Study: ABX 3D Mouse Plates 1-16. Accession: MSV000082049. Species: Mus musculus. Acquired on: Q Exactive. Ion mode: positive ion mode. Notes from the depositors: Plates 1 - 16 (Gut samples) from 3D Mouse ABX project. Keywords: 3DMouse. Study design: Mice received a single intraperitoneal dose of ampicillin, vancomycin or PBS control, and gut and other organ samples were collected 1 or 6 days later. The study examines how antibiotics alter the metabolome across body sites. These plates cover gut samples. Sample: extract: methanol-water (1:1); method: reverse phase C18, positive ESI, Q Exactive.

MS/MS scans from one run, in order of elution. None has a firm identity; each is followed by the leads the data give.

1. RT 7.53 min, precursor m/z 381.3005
strong (>30%): 67.055 [C5H7+] 81.070 [C6H9+] 93.070 [C7H9+] 95.086 [C7H11+] 107.086 [C8H11+] 109.101 [C8H13+] 121.101 [C9H13+] 135.117 [C10H15+] 271.242 [C20H31+ (loss of C3H10O4)] 289.253 [C20H33O+ (loss of C3H8O3)]
Annotation: C23H41O4+; most likely C23H40O4 as [M+H]+. No structure assigned. Confidence 0.97.

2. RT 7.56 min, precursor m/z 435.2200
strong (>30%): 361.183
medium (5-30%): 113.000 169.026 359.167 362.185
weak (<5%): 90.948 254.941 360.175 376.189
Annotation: Ranked ion formulas (unconfirmed): C18H36NaO10+ (score 0.38, explains 69%). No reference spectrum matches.

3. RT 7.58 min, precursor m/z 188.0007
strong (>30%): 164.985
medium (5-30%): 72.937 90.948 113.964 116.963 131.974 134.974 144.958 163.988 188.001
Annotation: Reads as inorganic or metal-containing ion. Confidence 0.80.

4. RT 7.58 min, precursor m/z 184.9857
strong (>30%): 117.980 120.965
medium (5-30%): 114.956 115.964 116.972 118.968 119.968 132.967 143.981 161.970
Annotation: Reads as inorganic or metal-containing ion. Confidence 0.80.

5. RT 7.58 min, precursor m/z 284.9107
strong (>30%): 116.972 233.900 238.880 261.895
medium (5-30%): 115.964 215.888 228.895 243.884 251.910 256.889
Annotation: Reads as inorganic or metal-containing ion. Confidence 0.80.

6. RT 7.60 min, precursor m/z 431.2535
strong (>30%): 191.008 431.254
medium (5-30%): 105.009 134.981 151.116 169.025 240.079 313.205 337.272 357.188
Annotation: Tentative composition C24H35N2O5+. This scan alone may not settle the call.

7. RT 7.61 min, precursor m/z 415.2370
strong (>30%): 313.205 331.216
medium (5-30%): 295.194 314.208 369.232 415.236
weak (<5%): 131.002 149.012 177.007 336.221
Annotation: Ranked ion formulas (unconfirmed): C19H35N4O4S+ (score 0.22, explains 90%). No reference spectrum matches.

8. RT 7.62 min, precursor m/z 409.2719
strong (>30%): 113.000 [CH6O4P+] 169.026 [C4H10O5P+]
medium (5-30%): 57.034 [C3H5O+] 57.070 [C4H9+] 69.070 [C5H9+] 71.086 [C5H11+] 83.086 [C6H11+] 97.101 [C7H13+] 111.117 [C8H15+]
weak (<5%): 95.086 [C7H11+]
Annotation: C20H42O6P+; most likely C20H41O6P as [M+H]+. No structure assigned. Confidence 0.90.
Possible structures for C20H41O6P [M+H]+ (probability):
  CCCCCCCCCCCCCCCC1OCC(COP(=O)(O)OC)O1 (in silico), p=0.19
  something else, p=0.81

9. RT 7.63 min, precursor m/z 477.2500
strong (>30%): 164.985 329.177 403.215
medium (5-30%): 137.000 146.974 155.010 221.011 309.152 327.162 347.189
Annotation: Ranked ion formulas (unconfirmed): C25H38N2O5P+ (score 0.33, explains 82%). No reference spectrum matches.

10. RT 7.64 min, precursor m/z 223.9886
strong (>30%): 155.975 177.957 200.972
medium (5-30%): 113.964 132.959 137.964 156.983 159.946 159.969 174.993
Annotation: Reads as inorganic or metal-containing ion. Confidence 0.80.

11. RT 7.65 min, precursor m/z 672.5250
strong (>30%): 89.060 [C4H9O2+] 133.086 [C6H13O3+]
medium (5-30%): 113.872 177.113 [C8H17O4+] 184.947 207.764 207.792 245.012 334.922 390.458
Annotation: C34H74NO11+; most likely C34H70O11 as [M+NH4]+. No structure assigned. Likely class: Organooxygen compounds. Confidence 0.87.
Possible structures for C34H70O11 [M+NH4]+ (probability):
  CCCCCCCCCCCCCCOCCOCCOCCOCCOCCOCCOCCOCCOCCOCCO, p=0.28
  CCCCCCCCCCCCC(C)OCCOCCOCCOCCOCCOCCOCCOCCOCCOCCO (in silico), p=0.05
  something else, p=0.67

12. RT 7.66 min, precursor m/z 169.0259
strong (>30%): 113.000 [CH6O4P+ (loss of C3H4O)]
medium (5-30%): 57.034 [C3H5O+ (loss of CH5O4P)] 117.960 118.968 135.970 169.026 [C4H10O5P+ precursor]
weak (<5%): 86.941 104.952 119.957 126.972
Annotation: C4H10O5P+; most likely C4H9O5P as [M+H]+. No structure assigned. This scan alone may not settle the call. Confidence 0.84.
Possible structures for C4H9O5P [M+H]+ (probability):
  methyl oxiran-2-ylmethyl hydrogen phosphate, COP(=O)(O)OCC1CO1, p=0.12
  COP1(=O)OCC(O)CO1, p=0.03
  something else, p=0.85

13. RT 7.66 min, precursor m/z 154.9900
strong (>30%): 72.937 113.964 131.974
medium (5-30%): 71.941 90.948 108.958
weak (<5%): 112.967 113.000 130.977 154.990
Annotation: Reads as inorganic or metal-containing ion. Confidence 0.80.

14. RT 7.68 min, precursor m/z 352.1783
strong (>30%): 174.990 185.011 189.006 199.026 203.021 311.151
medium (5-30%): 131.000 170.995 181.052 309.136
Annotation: Reads as metal adduct ion. Confidence 0.76.

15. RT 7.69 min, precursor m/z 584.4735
strong (>30%): 89.060 [C4H9O2+] 133.086 [C6H13O3+]
medium (5-30%): 177.113 [C8H17O4+] 371.229 [C16H35O9+]
weak (<5%): 87.044 90.063 343.787 381.689 434.339 502.860
Annotation: [M+NH4]+ of C30H62O9; a weak lead is CCCCCCCCCCCCCCOCCOCCOCCOCCOCCOCCOCCOCCO or something close to it. Likely class: Organooxygen compounds. Confidence 0.60.
Possible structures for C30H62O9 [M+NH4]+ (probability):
  CCCCCCCCCCCCCCOCCOCCOCCOCCOCCOCCOCCOCCO, p=0.60
  something else, p=0.40

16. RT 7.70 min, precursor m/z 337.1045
strong (>30%): 81.070 [C6H9+] 95.085 [C7H11+] 337.104 [C18H18NaO5+ precursor]
medium (5-30%): 67.055 [C5H7+] 69.070 [C5H9+] 83.086 [C6H11+] 109.101 [C8H13+] 123.117 218.868 224.129
Annotation: C18H18NaO5+; most likely C18H18O5 as [M+Na]+. No structure assigned. Confidence 0.73.

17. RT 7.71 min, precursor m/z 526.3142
strong (>30%): 88.039 [C3H6NO2+] 106.050 [C3H8NO3+] 155.011 [C3H8O5P+] 341.305 [C21H41O3+ (loss of C3H8NO6P)]
medium (5-30%): 57.070 [C4H9+] 60.045 [C2H6NO+] 71.086 [C5H11+] 85.101 [C6H13+] 95.086 [C7H11+] 342.309
Annotation: A weak lead: LPS 18:0, C24H48NO9P, [M+H]+. Confidence 0.69.

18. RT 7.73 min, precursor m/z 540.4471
strong (>30%): 89.060 133.086
medium (5-30%): 88.040 177.113 327.201 [C14H31O8+]
weak (<5%): 57.070 87.044 239.148 257.108 283.175
Annotation: [M+NH4]+ of C28H58O8; a weak lead is CCCCCCCCCCCCCCOCCOCCOCCOCCOCCOCCOCCO or something close to it. Likely class: Organooxygen compounds. Confidence 0.60.
Possible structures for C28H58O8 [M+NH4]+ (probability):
  CCCCCCCCCCCCCCOCCOCCOCCOCCOCCOCCOCCO, p=0.60
  something else, p=0.40

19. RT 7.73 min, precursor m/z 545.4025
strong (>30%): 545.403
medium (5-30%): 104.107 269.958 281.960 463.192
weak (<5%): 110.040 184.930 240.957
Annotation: Ion formula C28H58NaO8+; adduct and structure open. Another ion of the same compound would help confirm this.

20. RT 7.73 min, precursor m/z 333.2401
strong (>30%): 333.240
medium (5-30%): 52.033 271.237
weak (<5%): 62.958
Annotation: Ion formula C19H34NaO3+; adduct and structure open. Another ion of the same compound would help confirm this.

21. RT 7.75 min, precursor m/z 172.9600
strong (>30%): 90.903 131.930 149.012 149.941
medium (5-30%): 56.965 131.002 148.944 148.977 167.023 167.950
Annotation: Reads as inorganic or metal-containing ion. Confidence 0.80.

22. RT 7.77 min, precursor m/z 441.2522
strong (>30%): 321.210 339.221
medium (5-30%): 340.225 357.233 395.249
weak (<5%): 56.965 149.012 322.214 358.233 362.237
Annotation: Ranked ion formulas (unconfirmed): C21H37N4O4S+ (score 0.09, explains 89%). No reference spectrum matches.

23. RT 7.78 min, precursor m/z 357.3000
strong (>30%): 69.070 [C5H9+] 81.070 [C6H9+] 83.086 [C6H11+] 95.086 [C7H11+] 97.101 [C7H13+] 109.101 [C8H13+] 121.101 [C9H13+] 135.117 [C10H15+] 247.242 [C18H31+ (loss of C3H10O4)] 265.253 [C18H33O+ (loss of C3H8O3)]
Annotation: A weak lead: MG 18:1, C21H40O4, [M+H]+. Confidence 0.51.

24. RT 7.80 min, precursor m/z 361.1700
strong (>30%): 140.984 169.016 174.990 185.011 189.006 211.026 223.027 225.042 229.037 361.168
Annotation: Likely nickel adduct ion: NiC17H35O2S+. Confidence 0.69.

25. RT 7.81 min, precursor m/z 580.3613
strong (>30%): 88.039 [C3H6NO2+] 106.050 [C3H8NO3+] 155.010 [C3H8O5P+] 395.352 [C25H47O3+ (loss of C3H8NO6P)]
medium (5-30%): 60.045 [C2H6NO+] 69.070 [C5H9+] 81.070 [C6H9+] 83.086 [C6H11+] 95.086 [C7H11+] 98.984 [H4O4P+]
Annotation: A weak lead: LPS 22:1, C28H54NO9P, [M+H]+. Confidence 0.57.

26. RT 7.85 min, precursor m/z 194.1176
strong (>30%): 135.044 [C8H7O2+ (loss of C3H9N)] 194.118 [C11H16NO2+ precursor]
medium (5-30%): 58.066 [C3H8N+ (loss of C8H8O2)] 111.968 112.967
weak (<5%): 107.049 [C7H7O+ (loss of C4H9NO)] 129.979 130.977 131.001 175.148
Annotation: Tentatively (4-carboxyphenyl)methyl-trimethylazanium, C[N+](C)(C)Cc1ccc(C(=O)O)cc1 (C11H16NO2, [M]+). Confidence 0.55.
Possible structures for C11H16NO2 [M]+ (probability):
  (4-carboxyphenyl)methyl-trimethylazanium, C[N+](C)(C)Cc1ccc(C(=O)O)cc1, p=0.55
  (3-carboxyphenyl)methyl-trimethylazanium, C[N+](C)(C)Cc1cccc(C(=O)O)c1, p=0.06
  something else, p=0.39

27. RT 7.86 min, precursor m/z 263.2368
strong (>30%): 67.055 [C5H7+ (loss of C13H24O)] 81.070 [C6H9+ (loss of C12H22O)] 95.086 [C7H11+ (loss of C11H20O)] 109.101 [C8H13+ (loss of C10H18O)] 245.227 [C18H29+ (loss of H2O)] 263.237 [C18H31O+ precursor]
medium (5-30%): 93.070 [C7H9+ (loss of C11H22O)] 121.101 [C9H13+ (loss of C9H18O)] 123.117 [C9H15+ (loss of C9H16O)] 133.101 [C10H13+ (loss of C8H18O)]
Annotation: Ion formula C18H31O+; adduct and structure open. Likely class: Fatty Acyls. Confidence 1.00.

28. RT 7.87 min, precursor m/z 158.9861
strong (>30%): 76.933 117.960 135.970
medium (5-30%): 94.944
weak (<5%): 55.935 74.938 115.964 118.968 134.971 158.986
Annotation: Reads as inorganic or metal-containing ion. Confidence 0.80.

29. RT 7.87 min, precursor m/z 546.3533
strong (>30%): 104.107 [C5H14NO+] 487.279 [C23H45NaO7P+ (loss of C3H9N)]
medium (5-30%): 86.097 [C5H12N+] 95.071 146.981 [C2H5NaO4P+] 286.294 328.346 398.062 463.192
weak (<5%): 60.081 [C3H10N+]
Annotation: C26H54NNaO7P+; most likely C26H54NO7P as [M+Na]+. No structure assigned. Confidence 0.96.

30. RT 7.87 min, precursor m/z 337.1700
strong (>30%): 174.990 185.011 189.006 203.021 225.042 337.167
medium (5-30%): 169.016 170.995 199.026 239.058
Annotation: Likely nickel adduct ion: NiC15H35O2S+. Confidence 0.66.

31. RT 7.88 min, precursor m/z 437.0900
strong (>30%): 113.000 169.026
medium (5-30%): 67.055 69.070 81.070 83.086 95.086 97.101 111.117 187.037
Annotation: Ranked ion formulas (unconfirmed): C14H22NaO14+ (score 0.80, explains 86%). If right, neutral C14H22O14, [M+Na]+. If C14H22NaO14+: peaks explained: 111.117 C8H15+, 97.101 C7H13+, 95.086 C7H11+, 83.086 C6H11+, 81.070 C6H9+, 69.070 C5H9+, 67.055 C5H7+. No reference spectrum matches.

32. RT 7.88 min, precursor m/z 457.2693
strong (>30%): 85.029 [C4H5O2+] 457.271 [C22H43NaO6P+ precursor]
medium (5-30%): 59.012 [C2H3O2+] 65.007 134.982 [CH5NaO4P+] 169.885 191.008 [C4H9NaO5P+] 313.204 391.896
Annotation: Tentative composition C22H43NaO6P+. Confidence 0.53.
Possible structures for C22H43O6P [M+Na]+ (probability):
  CCCCCCCCCCCCCCCCCC(=O)OCC1COP(=O)(OC)O1 (in silico), p=0.10
  something else, p=0.90

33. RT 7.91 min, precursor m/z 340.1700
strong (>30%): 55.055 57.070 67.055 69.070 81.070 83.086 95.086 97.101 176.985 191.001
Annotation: Small ions: 97.101 C7H13+, 95.086 C7H11+, 83.086 C6H11+, 81.070 C6H9+, 69.070 C5H9+, 67.055 C5H7+, 57.070 C4H9+, 55.055 C4H7+. No formula scored well. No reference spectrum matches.

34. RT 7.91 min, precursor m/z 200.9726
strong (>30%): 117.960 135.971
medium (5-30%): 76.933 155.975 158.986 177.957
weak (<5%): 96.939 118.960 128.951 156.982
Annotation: Reads as inorganic or metal-containing ion. Confidence 0.80.
